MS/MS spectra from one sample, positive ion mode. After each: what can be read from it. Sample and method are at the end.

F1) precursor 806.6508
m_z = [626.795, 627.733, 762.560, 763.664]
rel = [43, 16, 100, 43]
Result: Tentative composition C46H89NNaO8+. Another ion of the same compound would help confirm this. It comes off at 23.7 min.

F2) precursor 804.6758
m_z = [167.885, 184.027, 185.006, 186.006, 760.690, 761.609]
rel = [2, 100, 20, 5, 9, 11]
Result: Tentative composition C46H93NO7P+. What was isolated is the M+2 isotope of that ion. It comes off at 24.1 min.

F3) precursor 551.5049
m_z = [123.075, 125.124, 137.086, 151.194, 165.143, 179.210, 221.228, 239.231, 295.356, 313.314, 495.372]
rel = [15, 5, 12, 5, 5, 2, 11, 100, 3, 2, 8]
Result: Composition C35H67O4+; not identified further. A better scan would help confirm this. It comes off at 23.4 min.

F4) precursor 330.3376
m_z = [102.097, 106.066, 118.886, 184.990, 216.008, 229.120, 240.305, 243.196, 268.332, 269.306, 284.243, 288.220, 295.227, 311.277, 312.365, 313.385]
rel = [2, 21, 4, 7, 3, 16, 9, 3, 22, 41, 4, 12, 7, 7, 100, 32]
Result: Tentative composition C20H44NO2+. Much of the strong signal is not assigned to this ion. It comes off at 23.3 min.

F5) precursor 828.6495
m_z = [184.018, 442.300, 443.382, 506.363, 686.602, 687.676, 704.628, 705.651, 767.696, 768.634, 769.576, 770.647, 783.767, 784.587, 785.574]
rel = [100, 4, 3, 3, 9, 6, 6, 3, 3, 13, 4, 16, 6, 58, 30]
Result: Tentative composition C47H91NO8P+. A better scan would help confirm this. Much of the strong signal is not assigned to this ion. It comes off at 22.9 min.

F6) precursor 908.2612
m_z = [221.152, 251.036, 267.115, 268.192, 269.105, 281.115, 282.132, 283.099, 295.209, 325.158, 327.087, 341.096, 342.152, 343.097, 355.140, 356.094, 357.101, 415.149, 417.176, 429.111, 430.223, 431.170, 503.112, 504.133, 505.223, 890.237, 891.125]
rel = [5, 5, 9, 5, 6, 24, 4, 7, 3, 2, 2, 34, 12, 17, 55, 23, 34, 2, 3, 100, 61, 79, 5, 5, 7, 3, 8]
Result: Reads as siloxane background ion. A better scan would help confirm this. It comes off at 24.3 min.

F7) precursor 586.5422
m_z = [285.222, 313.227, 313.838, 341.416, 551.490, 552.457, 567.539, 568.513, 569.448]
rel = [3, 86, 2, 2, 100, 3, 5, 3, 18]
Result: Tentative composition C35H72NO5+. It comes off at 23.4 min.

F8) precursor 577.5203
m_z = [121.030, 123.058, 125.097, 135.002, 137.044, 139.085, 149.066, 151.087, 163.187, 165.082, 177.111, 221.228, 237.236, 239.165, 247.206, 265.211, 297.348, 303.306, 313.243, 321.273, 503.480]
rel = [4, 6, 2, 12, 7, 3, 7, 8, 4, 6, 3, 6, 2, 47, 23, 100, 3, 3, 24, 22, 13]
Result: Tentative composition C37H69O4+. Much of the strong signal is not assigned to this ion. It comes off at 23.4 min.

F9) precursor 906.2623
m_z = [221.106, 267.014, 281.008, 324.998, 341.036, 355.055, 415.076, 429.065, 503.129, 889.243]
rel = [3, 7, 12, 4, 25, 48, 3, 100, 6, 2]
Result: Reads as siloxane background ion. A better scan would help confirm this. It comes off at 24.3 min.

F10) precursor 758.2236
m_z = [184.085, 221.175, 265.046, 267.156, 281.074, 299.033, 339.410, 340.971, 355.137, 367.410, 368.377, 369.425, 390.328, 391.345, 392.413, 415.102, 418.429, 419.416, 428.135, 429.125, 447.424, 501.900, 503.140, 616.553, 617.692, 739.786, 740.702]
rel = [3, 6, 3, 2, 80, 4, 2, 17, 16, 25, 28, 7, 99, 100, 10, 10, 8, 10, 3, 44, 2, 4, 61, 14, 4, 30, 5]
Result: Reads as siloxane background ion. A better scan would help confirm this. It comes off at 23.1 min.

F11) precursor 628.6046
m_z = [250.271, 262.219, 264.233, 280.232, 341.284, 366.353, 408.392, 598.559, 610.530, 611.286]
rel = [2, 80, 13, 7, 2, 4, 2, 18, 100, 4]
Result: Composition C42H78NO2+; not identified further. A better scan would help confirm this. It comes off at 23.9 min.

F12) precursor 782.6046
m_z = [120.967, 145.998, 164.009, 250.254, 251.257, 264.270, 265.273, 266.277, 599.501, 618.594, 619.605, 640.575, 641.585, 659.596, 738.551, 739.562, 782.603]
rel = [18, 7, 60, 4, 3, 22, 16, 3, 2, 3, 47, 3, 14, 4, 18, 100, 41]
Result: A weak lead: PE O-38:1, C43H86NO7P, [M+Na]+. It comes off at 24.2 min.
Peak assignments: 782.603 precursor | 739.562 C41H81NaO7P+ | 659.596 C41H80NaO4+ | 641.585 C41H78NaO3+ | 619.605 C41H79O3+ | 264.270 C18H34N+ | 250.254 C17H32N+ | 164.009 C2H8NNaO4P+ | 145.998 C2H6NNaO3P+

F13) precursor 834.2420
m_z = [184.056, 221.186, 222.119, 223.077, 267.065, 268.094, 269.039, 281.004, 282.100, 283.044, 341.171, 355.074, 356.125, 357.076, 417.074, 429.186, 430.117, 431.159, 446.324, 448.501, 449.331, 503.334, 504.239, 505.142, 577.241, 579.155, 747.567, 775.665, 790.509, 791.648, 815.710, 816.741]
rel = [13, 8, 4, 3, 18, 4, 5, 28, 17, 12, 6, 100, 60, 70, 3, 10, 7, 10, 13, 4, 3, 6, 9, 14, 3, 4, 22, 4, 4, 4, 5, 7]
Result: Reads as siloxane background ion. A better scan would help confirm this. It comes off at 23.9 min.

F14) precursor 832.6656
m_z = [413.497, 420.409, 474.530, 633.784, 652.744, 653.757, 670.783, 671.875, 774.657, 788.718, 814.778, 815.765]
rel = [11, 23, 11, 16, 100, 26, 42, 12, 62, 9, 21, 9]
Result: Tentative composition C48H91NNaO8+. Another ion of the same compound would help confirm this. It comes off at 23.6 min.

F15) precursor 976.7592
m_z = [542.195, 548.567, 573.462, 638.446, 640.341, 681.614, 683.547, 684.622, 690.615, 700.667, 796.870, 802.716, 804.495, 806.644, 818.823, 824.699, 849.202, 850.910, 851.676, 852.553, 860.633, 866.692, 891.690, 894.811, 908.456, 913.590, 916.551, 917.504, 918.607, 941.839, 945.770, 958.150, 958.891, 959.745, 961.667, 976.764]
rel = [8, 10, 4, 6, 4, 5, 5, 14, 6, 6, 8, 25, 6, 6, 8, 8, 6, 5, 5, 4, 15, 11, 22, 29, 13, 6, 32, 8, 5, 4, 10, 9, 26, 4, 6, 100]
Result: Tentative composition C54H104NO13+. What was isolated is the M+2 isotope of that ion. It comes off at 24.2 min.

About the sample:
Species: Homo sapiens
Instrument: LTQ Orbitrap Velos
Study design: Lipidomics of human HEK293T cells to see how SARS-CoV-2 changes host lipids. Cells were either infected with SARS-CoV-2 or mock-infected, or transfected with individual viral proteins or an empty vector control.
Run details: time: 48 h; strain: HEK293T; treatment: GFP plasmid; material: cells
Project: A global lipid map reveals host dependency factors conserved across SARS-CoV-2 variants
